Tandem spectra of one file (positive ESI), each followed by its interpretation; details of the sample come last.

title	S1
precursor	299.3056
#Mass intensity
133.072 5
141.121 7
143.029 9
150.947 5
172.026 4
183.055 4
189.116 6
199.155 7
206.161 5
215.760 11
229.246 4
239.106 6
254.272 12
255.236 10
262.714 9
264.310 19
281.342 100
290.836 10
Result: Tentative composition C18H39N2O+. This scan alone may not settle the call. Much of the strong signal is not assigned to this ion. Retention 1177 s.

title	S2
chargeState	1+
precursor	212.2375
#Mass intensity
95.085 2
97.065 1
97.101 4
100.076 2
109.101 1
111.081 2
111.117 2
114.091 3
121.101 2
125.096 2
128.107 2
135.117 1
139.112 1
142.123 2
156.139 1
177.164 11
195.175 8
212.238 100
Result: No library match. No formula scored well. Small ions: 111.117 C8H15+, 97.101 C7H13+. Retention 1182 s.

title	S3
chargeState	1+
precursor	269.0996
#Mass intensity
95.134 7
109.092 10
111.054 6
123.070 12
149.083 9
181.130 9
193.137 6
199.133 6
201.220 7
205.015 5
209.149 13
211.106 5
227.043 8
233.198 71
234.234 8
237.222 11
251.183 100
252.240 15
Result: Tentative composition C17H17OS+. This scan alone may not settle the call. Much of the strong signal is not assigned to this ion. Retention 1164 s.

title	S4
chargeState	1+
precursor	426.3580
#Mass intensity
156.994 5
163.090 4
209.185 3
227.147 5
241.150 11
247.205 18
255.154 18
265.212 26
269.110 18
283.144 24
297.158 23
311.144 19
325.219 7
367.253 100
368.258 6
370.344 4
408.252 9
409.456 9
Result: Tentative composition C25H48NO4+. This scan alone may not settle the call. Retention 1171 s.

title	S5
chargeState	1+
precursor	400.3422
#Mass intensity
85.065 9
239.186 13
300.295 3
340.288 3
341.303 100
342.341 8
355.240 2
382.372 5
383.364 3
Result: Tentative composition C23H46NO4+. This scan alone may not settle the call. Retention 1163 s.

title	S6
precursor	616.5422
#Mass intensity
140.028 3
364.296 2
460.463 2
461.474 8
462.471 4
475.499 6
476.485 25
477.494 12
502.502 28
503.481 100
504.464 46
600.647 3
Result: Tentative composition C36H72NO6+. What was isolated is the M+2 isotope of that ion. Retention 1182 s.

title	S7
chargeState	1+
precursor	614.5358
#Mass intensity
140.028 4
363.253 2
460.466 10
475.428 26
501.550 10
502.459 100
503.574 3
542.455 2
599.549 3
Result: Tentative composition C36H72NO6+. This scan alone may not settle the call. Retention 1169 s.

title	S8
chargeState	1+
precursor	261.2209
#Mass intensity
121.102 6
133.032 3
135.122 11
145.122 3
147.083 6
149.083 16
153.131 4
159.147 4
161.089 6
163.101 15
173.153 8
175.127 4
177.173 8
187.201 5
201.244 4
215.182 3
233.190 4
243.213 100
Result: Composition C18H29O+; not identified further. This scan alone may not settle the call. Retention 1187 s.

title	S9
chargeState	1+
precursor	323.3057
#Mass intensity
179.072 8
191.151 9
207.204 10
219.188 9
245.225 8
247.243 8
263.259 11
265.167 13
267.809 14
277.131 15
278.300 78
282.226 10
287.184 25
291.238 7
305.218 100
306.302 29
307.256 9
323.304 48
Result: Tentative composition C20H39N2O+. This scan alone may not settle the call. Much of the strong signal is not assigned to this ion. Retention 1157 s.

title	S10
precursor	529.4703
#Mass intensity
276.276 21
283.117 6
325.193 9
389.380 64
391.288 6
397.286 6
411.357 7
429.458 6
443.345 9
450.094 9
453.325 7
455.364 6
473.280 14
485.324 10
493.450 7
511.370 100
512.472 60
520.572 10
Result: Tentative composition C32H62N2NaO2+. This ion alone may not settle the call. Retention 1175 s.

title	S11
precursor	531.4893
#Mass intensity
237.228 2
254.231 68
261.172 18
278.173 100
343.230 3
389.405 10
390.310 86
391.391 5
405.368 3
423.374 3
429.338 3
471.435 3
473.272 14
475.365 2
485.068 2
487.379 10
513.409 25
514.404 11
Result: Tentative composition C34H63N2O2+. This scan alone may not settle the call. Much of the strong signal is not assigned to this ion. Retention 1178 s.

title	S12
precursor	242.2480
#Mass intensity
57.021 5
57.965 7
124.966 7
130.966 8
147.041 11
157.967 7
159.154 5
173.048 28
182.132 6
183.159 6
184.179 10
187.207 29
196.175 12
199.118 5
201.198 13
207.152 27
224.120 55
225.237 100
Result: Tentative composition C15H32NO+. Retention 1188 s.

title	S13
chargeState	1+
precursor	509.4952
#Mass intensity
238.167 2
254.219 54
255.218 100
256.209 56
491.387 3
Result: Tentative composition C32H63N2O2+. What was isolated is the M+2 isotope of that ion. Retention 1177 s.

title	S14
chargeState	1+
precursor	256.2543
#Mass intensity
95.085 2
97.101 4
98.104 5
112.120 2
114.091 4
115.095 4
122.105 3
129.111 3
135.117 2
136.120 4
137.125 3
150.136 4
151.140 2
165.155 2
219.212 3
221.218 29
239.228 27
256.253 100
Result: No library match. No formula scored well. Neutral losses: NH3 to 239.228, H2O + NH3 to 221.218. Retention 1175 s.

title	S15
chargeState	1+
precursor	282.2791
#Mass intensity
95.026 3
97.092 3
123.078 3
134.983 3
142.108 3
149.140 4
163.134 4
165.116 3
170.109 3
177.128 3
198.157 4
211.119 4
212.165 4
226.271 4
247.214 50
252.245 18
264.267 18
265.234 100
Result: Tentative composition C18H36NO+. Much of the strong signal is not assigned to this ion. Retention 1160 s.

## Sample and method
Sample origin: Homo sapiens
Acquired on: LTQ Orbitrap Velos
Preparation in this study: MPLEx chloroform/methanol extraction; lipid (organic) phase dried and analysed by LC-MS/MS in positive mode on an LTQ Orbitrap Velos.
Time: 12 hours
Method: lipidomics, positive mode
Material: Calu-3 2B4 cells
Treatment: mock infection
Study: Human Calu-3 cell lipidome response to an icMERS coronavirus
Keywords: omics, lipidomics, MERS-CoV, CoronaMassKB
